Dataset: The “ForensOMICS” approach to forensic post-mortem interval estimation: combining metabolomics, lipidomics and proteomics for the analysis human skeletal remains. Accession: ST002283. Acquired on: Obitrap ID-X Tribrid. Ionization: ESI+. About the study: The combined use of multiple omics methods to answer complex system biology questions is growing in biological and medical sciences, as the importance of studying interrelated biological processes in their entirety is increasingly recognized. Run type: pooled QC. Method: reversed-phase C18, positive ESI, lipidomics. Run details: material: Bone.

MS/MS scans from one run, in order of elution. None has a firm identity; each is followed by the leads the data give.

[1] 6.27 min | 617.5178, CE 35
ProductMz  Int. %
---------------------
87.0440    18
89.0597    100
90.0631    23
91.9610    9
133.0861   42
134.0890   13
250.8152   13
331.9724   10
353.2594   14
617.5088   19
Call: Ion formula probably C39H69O5+. A better scan would help confirm this. Estimated probability 0.86.

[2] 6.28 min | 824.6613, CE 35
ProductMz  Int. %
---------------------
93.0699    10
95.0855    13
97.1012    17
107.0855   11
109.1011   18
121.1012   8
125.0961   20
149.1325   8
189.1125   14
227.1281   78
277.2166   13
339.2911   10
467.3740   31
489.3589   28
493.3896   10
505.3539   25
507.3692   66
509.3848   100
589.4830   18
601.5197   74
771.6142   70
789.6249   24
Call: Ion formula probably C48H90NO9+.

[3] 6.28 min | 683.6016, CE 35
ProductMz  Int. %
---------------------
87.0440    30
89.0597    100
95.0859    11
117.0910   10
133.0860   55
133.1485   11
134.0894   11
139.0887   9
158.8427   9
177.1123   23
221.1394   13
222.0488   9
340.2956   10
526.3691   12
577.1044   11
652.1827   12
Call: Ion formula probably C41H80NO6+. The selected precursor is its M+1 isotope peak. Estimated probability 0.76. The spectrum may be mixed.

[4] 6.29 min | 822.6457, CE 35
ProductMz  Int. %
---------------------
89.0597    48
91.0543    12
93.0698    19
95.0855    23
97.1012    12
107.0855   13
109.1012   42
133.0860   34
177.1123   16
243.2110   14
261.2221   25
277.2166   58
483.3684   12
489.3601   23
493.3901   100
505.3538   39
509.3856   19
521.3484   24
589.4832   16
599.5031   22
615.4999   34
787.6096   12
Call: Ion formula probably C48H88NO9+. The spectrum may be mixed.

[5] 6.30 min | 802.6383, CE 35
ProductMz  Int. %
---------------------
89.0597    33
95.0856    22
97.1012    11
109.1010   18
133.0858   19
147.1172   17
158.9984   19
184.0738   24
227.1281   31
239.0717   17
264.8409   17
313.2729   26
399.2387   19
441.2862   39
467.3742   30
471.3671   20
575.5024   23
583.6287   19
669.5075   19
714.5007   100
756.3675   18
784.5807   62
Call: Low-mass fragments fit 109.1010 C8H13+, 95.0856 C7H11+, 89.0597 C4H9O2+. The spectrum may be mixed.

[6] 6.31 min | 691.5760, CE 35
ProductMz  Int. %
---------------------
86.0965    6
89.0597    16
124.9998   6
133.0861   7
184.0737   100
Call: Low-mass fragments fit 89.0597 C4H9O2+, 86.0965 C5H12N+. The spectrum may be mixed.

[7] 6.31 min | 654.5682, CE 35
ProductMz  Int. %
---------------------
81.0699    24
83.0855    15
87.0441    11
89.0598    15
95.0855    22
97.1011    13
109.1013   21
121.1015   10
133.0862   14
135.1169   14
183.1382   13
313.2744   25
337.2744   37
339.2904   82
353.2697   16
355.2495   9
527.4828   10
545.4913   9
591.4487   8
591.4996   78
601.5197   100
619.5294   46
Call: Ion C39H76NO6+, likely [M+NH4]+ of C39H72O6; structure open. Estimated probability 0.95.

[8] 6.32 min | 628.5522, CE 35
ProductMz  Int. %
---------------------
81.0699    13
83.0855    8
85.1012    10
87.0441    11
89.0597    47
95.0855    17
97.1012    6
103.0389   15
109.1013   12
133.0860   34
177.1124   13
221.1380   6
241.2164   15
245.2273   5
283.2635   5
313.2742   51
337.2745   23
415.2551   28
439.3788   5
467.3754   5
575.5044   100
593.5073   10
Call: Main product ions: 575.5044 C37H67O4+, 337.2745 C21H37O3+, 313.2742 C19H37O3+, 241.2164 C15H29O2+, 103.0389 C4H7O3+, 95.0855 C7H11+. Ion formula probably C37H74NO6+. The spectrum may be mixed.

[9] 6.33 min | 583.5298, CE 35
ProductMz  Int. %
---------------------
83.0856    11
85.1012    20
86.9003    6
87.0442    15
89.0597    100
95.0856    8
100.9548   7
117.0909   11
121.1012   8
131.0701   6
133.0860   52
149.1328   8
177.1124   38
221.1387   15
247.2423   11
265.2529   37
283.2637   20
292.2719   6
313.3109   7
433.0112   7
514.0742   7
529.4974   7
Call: Fragments: 283.2637 C18H35O2+, 265.2529 C18H33O+, 87.0442 C4H7O2+, 85.1012 C6H13+. Ion C36H71O5+, likely [M+H]+ of C36H70O5; structure open. Estimated probability 0.80. The spectrum may be mixed.

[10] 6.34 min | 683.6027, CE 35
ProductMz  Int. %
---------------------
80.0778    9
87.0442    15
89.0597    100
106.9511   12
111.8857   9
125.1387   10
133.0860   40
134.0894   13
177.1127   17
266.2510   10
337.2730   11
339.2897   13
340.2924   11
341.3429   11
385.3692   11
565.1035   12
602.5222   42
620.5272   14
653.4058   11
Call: The ion is C41H80NO6+. The selected precursor is its M+1 isotope peak. Estimated probability 0.93. The spectrum may be mixed.

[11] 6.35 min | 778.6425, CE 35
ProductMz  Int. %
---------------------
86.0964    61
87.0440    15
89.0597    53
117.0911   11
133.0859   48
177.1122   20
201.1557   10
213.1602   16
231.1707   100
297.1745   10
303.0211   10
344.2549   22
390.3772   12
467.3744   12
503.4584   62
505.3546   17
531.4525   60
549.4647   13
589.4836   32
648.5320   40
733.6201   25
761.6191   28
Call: Fragments: 503.4584 C32H59N2O2+, 231.1707 C11H23N2O3+, 86.0964 C5H12N+. Ion formula probably C44H84N5O6+. Estimated probability 0.78. The spectrum may be mixed.

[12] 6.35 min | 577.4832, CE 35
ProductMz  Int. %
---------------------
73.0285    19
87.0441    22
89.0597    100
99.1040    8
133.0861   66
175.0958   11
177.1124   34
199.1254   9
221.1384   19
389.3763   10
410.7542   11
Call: Ion formula probably C36H65O5+. Another ion of the same compound would help confirm this. Estimated probability 0.67. The spectrum may be mixed.

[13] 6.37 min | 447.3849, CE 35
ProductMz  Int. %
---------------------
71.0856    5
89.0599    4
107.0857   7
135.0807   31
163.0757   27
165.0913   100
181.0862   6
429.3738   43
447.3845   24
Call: Fragment formulas: 429.3738 C29H49O2+, 181.0862 C10H13O3+, 165.0913 C10H13O2+, 163.0757 C10H11O2+, 135.0807 C9H11O+, 107.0857 C8H11+. Tentatively Tocopherylquinone, CC1=C(C)C(=O)C(CCC(C)(O)CCCC(C)CCCC(C)CCCC(C)C)=C(C)C1=O or a related isomer (C29H50O3, [M+H]+). Estimated probability 0.51.
Structure candidates for C29H50O3 [M+H]+, most likely first: Tocopherylquinone, CC1=C(C)C(=O)C(CCC(C)(O)CCCC(C)CCCC(C)CCCC(C)C)=C(C)C1=O: 51%; CC1=C(C)C(=O)C2(CCC(C)CCCC(C)CCCC(C)CCCC(C)C)OC2(C)C1=O: 6%; CC1=C(C)C2=C(CCC(C)(CCCC(C)CCCC(C)CCCC(C)C)O2)C(C)(O)C1=O: 6%; Cc1c(O)c(C)c2c(c1CO)OC(C)(CCCC(C)CCCC(C)CCCC(C)C)CC2: 5%; CC1=C(C)C(C)(O)C(=O)C2=C1OC(C)(CCCC(C)CCCC(C)CCCC(C)C)CC2: 4%; other: 28%

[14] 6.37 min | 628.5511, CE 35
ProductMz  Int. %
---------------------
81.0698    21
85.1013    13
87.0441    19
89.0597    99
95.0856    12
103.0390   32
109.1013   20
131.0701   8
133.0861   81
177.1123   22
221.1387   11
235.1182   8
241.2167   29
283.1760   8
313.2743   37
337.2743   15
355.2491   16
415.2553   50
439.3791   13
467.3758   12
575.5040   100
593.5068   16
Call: Ion formula probably C37H74NO6+. The spectrum may be mixed.

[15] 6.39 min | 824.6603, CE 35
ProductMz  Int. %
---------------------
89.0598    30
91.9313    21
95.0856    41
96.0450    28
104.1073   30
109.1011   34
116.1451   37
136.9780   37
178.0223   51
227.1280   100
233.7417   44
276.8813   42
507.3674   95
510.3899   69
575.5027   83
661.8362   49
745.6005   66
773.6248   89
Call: Ion formula probably C48H90NO9+. A better scan would help confirm this. Estimated probability 0.89.
